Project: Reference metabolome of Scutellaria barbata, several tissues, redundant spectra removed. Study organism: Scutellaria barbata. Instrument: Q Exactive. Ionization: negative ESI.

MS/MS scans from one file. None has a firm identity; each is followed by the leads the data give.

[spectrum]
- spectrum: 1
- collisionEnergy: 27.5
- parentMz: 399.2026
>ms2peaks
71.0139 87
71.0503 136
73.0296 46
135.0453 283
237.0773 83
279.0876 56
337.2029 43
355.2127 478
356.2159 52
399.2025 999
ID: Best ion formula, uncertain: C20H31O8-. (p = 0.69).
Peak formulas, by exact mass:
- 71.0139 C3H3O2-
- 71.0503 C4H7O-
- 73.0296 C3H5O2-
- 135.0453 C8H7O2-
- 237.0773 C12H13O5-
- 337.2029 C19H29O5- loss of CH2O3
- 355.2127 C19H31O6- loss of CO2
- 399.2025 precursor

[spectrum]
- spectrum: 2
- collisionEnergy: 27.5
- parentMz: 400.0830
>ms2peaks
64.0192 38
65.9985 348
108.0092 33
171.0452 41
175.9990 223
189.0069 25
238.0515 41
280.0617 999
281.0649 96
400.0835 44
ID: Best ion formula, uncertain: C23H14NO6-. (p = 0.63).
Peak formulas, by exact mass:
- 65.9985 C3NO-
- 171.0452 C11H7O2-
- 238.0515 C14H8NO3-
- 280.0617 C16H10NO4-
- 400.0835 precursor
Candidates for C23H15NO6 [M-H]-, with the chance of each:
- O=C1CC(c2ccncc2)c2c(cc(O)c3c(=O)cc(-c4ccc(O)cc4)oc23)O1 (15%)
- COC(=O)c1cc(C(=O)c2ccccc2O)cc(-c2coc3ccccc3c2=O)n1 (8%)
- O=C1CC(c2cccnc2)c2c(cc(O)c3c(=O)cc(-c4ccc(O)cc4)oc23)O1 (7%)
- not listed (70%)

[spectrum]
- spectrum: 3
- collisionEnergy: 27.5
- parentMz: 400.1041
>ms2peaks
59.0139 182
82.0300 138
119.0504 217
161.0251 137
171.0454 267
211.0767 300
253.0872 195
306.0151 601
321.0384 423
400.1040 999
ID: By mass alone: 82.0300 C4H4NO-, 59.0139 C2H3O2-.

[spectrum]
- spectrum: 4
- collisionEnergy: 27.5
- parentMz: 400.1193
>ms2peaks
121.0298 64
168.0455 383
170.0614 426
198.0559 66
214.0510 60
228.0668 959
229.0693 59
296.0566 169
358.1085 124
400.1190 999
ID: Best ion formula, uncertain: C24H18NO5-. (p = 0.87).
Peak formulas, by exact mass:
- 121.0298 C7H5O2-
- 168.0455 C11H6NO-
- 170.0614 C11H8NO-
- 198.0559 C12H8NO2-
- 214.0510 C12H8NO3-
- 228.0668 C13H10NO3-
- 296.0566 C16H10NO5-
- 358.1085 C22H16NO4- loss of C2H2O
- 400.1190 precursor
Candidates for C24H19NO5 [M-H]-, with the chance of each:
- Oxyphenisatin acetate, CC(=O)Oc1ccc(C2(c3ccc(OC(C)=O)cc3)C(=O)Nc3ccccc32)cc1 (30%)
- Cc1cc2oc(=O)cc(COC(=O)c3ccccc3Oc3cccnc3)c2cc1C (15%)
- Cc1ccc2c(COC(=O)c3ccccc3Oc3cccnc3)cc(=O)oc2c1C (11%)
- not listed (44%)

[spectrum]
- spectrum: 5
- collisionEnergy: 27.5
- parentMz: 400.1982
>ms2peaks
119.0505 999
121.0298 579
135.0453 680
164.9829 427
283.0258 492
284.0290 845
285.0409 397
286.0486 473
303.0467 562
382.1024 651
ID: Unassigned.

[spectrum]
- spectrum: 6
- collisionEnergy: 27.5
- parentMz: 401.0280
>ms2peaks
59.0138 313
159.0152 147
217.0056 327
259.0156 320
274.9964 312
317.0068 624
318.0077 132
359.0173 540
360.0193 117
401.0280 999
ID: Losses from the precursor: C2H2O to 359.0173. By mass alone: 59.0138 C2H3O2-.

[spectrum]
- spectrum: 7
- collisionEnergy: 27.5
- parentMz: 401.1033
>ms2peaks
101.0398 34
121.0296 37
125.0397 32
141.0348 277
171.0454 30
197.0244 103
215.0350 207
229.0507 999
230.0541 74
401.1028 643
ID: Best ion formula, uncertain: C24H17O6-. (p = 0.64).
Peak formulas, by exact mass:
- 215.0350 C12H7O4-
- 229.0507 C13H9O4-
- 401.1028 precursor
Candidates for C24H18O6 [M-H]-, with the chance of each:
- Calomelanol I, O=C1CC(c2ccc(O)cc2)c2c(cc3c(c2O)C(=O)CC(c2ccccc2)O3)O1 (17%)
- not listed (83%)

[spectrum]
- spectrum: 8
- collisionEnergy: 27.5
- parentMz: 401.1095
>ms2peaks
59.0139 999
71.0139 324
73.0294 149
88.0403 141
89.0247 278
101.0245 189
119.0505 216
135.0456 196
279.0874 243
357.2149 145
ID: By mass alone: 101.0245 C4H5O3-, 89.0247 C3H5O3-, 88.0403 C3H6NO2-, 73.0294 C3H5O2-, 71.0139 C3H3O2-, 59.0139 C2H3O2-. Commonly read as 89.0247 (lactate), though other structures fit. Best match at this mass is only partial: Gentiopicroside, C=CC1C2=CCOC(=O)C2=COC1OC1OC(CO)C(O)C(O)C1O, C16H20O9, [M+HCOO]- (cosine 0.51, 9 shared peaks).

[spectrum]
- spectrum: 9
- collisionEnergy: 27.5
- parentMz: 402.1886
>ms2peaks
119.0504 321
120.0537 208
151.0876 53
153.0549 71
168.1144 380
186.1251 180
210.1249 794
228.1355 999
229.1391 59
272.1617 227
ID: Ranked ion formulas (unconfirmed): C17H28N3O8- (91% of fragment height). Top candidate: [M-H]- of C17H29N3O8. If C17H28N3O8-: fragments: 272.1617 C12H22N3O4-, 228.1355 C10H18N3O3-, 210.1249 C10H16N3O2-, 186.1251 C8H16N3O2-, 168.1144 C8H14N3O-, 151.0876 C8H11N2O-, 119.0504 C8H7O-.

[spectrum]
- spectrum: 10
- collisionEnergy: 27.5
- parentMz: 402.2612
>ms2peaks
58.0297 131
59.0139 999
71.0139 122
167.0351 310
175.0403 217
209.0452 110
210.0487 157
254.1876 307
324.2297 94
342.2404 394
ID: Best ion formula, uncertain: C19H36N3O6-. (p = 0.62).
Peak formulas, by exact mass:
- 58.0297 C2H4NO-
- 59.0139 C2H3O2-
- 71.0139 C3H3O2-
- 167.0351 C8H7O4-
- 175.0403 C10H7O3-
- 209.0452 C10H9O5-
- 254.1876 C13H24N3O2-
- 324.2297 C17H30N3O3- loss of C2H6O3
- 342.2404 C17H32N3O4- loss of C2H4O2

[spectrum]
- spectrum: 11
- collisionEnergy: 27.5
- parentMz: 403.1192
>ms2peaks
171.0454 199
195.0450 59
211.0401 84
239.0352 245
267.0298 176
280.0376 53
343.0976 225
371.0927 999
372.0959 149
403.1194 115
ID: Best ion formula, uncertain: C24H19O6-. (p = 0.81).
Peak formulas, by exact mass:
- 171.0454 C11H7O2-
- 195.0450 C13H7O2-
- 211.0401 C13H7O3-
- 343.0976 C22H15O4- loss of C2H4O2
- 371.0927 C23H15O5- loss of CH4O
- 403.1194 precursor

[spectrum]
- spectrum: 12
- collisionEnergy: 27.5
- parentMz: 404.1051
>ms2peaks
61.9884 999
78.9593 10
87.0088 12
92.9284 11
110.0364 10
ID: Ranked ion formulas (unconfirmed): C16H23ClN3O5S- (93% of fragment height).

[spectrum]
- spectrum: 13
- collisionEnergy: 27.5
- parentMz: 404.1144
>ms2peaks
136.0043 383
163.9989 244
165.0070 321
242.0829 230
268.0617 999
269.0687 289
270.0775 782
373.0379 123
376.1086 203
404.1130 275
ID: Likely formula C23H19NO6 ([M-H]-, ion C23H18NO6-). (p = 0.80).
Peak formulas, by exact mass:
- 242.0829 C14H12NO3-
- 268.0617 C15H10NO4-
- 269.0687 C15H11NO4-•
- 270.0775 C15H12NO4-
- 404.1130 precursor
Candidates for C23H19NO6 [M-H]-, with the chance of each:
- COc1cc(C=Nc2cccc(C(=O)O)c2)ccc1OCc1ccc(C(=O)O)cc1 (12%)
- COc1cc(C=Nc2cccc(C(=O)O)c2)ccc1OCc1cccc(C(=O)O)c1 (11%)
- COc1cccc(C=Nc2cccc(C(=O)O)c2)c1OCc1ccc(C(=O)O)cc1 (9%)
- COc1cccc(C=Nc2ccc(C(=O)O)cc2)c1OCc1ccc(C(=O)O)cc1 (8%)
- not listed (60%)

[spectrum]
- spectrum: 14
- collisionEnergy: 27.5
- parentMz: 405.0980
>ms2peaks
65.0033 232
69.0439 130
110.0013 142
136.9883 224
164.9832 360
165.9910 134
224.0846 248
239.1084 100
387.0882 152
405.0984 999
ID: Best ion formula, uncertain: C23H17O7-. (p = 0.73).
Peak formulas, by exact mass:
- 65.0033 C4HO-
- 224.0846 C15H12O2-•
- 387.0882 C23H15O6- loss of H2O
- 405.0984 precursor

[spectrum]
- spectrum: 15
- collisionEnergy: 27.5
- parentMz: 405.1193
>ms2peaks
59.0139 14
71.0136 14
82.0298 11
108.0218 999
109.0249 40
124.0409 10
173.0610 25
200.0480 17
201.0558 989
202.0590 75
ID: Best ion formula, uncertain: C20H21O9-. (p = 0.86).
Peak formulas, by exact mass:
- 108.0218 C6H4O2-•
- 201.0558 C12H9O3-

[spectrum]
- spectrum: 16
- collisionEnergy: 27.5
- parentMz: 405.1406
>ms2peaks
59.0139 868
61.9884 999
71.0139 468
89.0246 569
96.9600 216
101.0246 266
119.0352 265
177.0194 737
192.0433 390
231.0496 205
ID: Composition C17H25O11-; not identified further. (p = 1.00).
Peak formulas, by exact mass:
- 59.0139 C2H3O2-
- 71.0139 C3H3O2-
- 89.0246 C3H5O3-
- 101.0246 C4H5O3-
- 119.0352 C4H7O4-
- 177.0194 C9H5O4-
- 192.0433 C10H8O4-•

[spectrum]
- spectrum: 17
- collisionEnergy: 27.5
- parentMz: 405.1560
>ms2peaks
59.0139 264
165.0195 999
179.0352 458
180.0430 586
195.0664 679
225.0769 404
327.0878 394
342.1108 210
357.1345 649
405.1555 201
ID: [M-H]- of C21H26O8; a weak lead is COc1cc(C=CCO)ccc1OC(CO)C(O)c1cc(OC)c(O)c(OC)c1 or something close to it. (p = 0.51).
Peak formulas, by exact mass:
- 59.0139 C2H3O2-
- 165.0195 C8H5O4-
- 179.0352 C9H7O4-
- 180.0430 C9H8O4-•
- 195.0664 C10H11O4-
- 225.0769 C11H13O5-
- 327.0878 C18H15O6- loss of C3H10O2
- 342.1108 C19H18O6-•
- 357.1345 C20H21O6- loss of CH4O2
- 405.1555 precursor
Candidates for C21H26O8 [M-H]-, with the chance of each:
- COc1cc(C=CCO)ccc1OC(CO)C(O)c1cc(OC)c(O)c(OC)c1 (26%)
- COc1cc(C(O)C(CO)Oc2c(OC)cc(C=CCO)cc2OC)ccc1O (7%)
- not listed (67%)

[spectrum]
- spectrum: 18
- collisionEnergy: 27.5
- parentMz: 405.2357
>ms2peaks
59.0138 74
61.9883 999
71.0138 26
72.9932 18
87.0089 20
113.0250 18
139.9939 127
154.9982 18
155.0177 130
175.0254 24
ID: By mass alone: 59.0138 C2H3O2-. Ranked ion formulas (unconfirmed): C17H33N4O7- (76% of fragment height).

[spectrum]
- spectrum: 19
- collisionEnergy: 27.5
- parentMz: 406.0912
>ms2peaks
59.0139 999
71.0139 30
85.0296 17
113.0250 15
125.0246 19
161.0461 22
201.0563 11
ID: By mass alone: 59.0139 C2H3O2-. Ranked ion formulas (unconfirmed): C15H21NO10P- (100% of fragment height).

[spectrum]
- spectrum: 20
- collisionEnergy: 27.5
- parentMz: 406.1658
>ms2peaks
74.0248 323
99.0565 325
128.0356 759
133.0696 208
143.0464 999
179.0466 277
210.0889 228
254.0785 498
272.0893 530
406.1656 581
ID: [M-H]- of C16H29N3O7S; a weak lead is CCCCCC(O)SCC(NC(=O)CCC(N)C(=O)O)C(=O)NCC(=O)O or something close to it. Likely class: Carboxylic acids and derivatives. (p = 0.52).
Peak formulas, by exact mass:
- 74.0248 C2H4NO2-
- 99.0565 C4H7N2O-
- 128.0356 C5H6NO3-
- 133.0696 C6H13OS-
- 143.0464 C5H7N2O3-
- 179.0466 C8H7N2O3-
- 210.0889 C9H12N3O3-
- 254.0785 C10H12N3O5-
- 272.0893 C10H14N3O6-
- 406.1656 precursor

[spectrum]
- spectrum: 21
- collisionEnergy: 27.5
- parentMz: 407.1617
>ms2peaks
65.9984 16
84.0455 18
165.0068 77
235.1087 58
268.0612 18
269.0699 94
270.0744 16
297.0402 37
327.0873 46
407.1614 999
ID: Best ion formula, uncertain: C23H23N2O5-. (p = 0.58).
Peak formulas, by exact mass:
- 65.9984 C3NO-
- 84.0455 C4H6NO-
- 235.1087 C12H15N2O3-
- 268.0612 C15H10NO4-
- 269.0699 C15H11NO4-•
- 407.1614 precursor
Candidates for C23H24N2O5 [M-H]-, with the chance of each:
- CN(C)c1ccc(C2C(=C(O)c3ccccc3)C(=O)C(=O)N2CCCC(=O)O)cc1 (32%)
- not listed (68%)

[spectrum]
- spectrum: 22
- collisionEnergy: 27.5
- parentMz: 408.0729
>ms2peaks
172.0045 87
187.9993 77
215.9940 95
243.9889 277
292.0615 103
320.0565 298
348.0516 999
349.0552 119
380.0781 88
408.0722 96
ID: Losses from the precursor: C2H4O2 to 348.0516. Ranked ion formulas (unconfirmed): C21H14NO8- (86% of fragment height). Top candidate: [M-H]- of C21H15NO8. If C21H14NO8-: fragments: 380.0781 C20H14NO7-, 348.0516 C19H10NO6-, 320.0565 C18H10NO5-, 292.0615 C17H10NO4-.

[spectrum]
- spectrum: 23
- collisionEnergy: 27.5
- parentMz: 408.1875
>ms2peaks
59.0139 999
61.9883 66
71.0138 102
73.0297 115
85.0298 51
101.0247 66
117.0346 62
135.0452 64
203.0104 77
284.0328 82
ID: Best ion formula, uncertain: C17H30NO10-. (p = 0.87).
Peak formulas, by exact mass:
- 59.0139 C2H3O2-
- 71.0138 C3H3O2-
- 73.0297 C3H5O2-
- 85.0298 C4H5O2-
- 101.0247 C4H5O3-
- 117.0346 C8H5O-
- 135.0452 C8H7O2-
Candidates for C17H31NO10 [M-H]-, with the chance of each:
- CC(=O)NC1C(C(C)C)OC(CO)C(O)C1OC1OC(CO)C(O)C(O)C1O (5%)
- CC(=O)NC1C(O)C(OC2OC(CO)C(O)C(O)C2O)C(CO)OC1C(C)C (4%)
- COC1OC(CO)C(O)C(O)C1COC1OC(CO)C(C)C(O)C1NC(C)=O (3%)
- not listed (88%)

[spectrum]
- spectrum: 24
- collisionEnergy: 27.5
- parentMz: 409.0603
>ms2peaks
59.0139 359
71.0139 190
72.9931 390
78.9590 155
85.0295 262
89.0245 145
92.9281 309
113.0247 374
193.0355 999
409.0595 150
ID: By mass alone: 113.0247 C5H5O3-, 89.0245 C3H5O3-, 85.0295 C4H5O2-, 72.9931 C2HO3-, 71.0139 C3H3O2-, 59.0139 C2H3O2-. Commonly read as 113.0247 (hexuronic acid or hexose fragment), though other structures fit. Ranked ion formulas (unconfirmed): C18H17O9S- (71% of fragment height).

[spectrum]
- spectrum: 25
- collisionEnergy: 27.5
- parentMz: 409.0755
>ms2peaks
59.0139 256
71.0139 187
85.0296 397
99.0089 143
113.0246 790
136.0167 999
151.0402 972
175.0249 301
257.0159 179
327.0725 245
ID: By mass alone: 113.0246 C5H5O3-, 99.0089 C4H3O3-, 85.0296 C4H5O2-, 71.0139 C3H3O2-, 59.0139 C2H3O2-. Commonly read as 113.0246 (hexuronic acid or hexose fragment), though other structures fit.

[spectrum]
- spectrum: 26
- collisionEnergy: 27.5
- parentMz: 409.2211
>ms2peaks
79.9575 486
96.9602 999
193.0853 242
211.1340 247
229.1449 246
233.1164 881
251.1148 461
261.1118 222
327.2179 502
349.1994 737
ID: Losses from the precursor: C2H4O2 to 349.1994.

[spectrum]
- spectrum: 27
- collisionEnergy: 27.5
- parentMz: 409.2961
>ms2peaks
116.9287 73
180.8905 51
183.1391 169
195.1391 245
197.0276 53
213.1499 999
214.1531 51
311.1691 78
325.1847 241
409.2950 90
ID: Ranked ion formulas (unconfirmed): C24H41O5- (41% of fragment height). Top candidate: [M-H]- of C24H42O5. If C24H41O5-: assigned ions: 213.1499 C12H21O3-, 195.1391 C12H19O2-, 183.1391 C11H19O2-.

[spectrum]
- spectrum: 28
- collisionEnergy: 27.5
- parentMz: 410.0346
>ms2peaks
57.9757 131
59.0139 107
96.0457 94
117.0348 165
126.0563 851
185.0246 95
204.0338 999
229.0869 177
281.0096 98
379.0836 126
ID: By mass alone: 126.0563 C6H8NO2-, 96.0457 C5H6NO-, 59.0139 C2H3O2-.

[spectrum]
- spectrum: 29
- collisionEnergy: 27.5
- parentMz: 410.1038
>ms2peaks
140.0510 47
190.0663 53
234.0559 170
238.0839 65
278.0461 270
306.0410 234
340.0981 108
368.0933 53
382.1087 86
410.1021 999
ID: Losses from the precursor: CO to 382.1087, C2H2O to 368.0933. Ranked ion formulas (unconfirmed): C17H20N3O7S- (97% of fragment height).

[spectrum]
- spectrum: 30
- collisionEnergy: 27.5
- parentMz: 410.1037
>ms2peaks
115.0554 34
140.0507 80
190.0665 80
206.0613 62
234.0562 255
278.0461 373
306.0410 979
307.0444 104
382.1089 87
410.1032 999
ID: Ranked ion formulas (unconfirmed): C25H16NO5- (88% of fragment height); C17H20N3O7S- (97% of fragment height). Top candidate: [M-H]- of C25H17NO5. If C25H16NO5-: assigned ions: 382.1089 C24H16NO4-, 234.0562 C15H8NO2-, 206.0613 C14H8NO-, 190.0665 C14H8N-, 140.0507 C10H6N-.
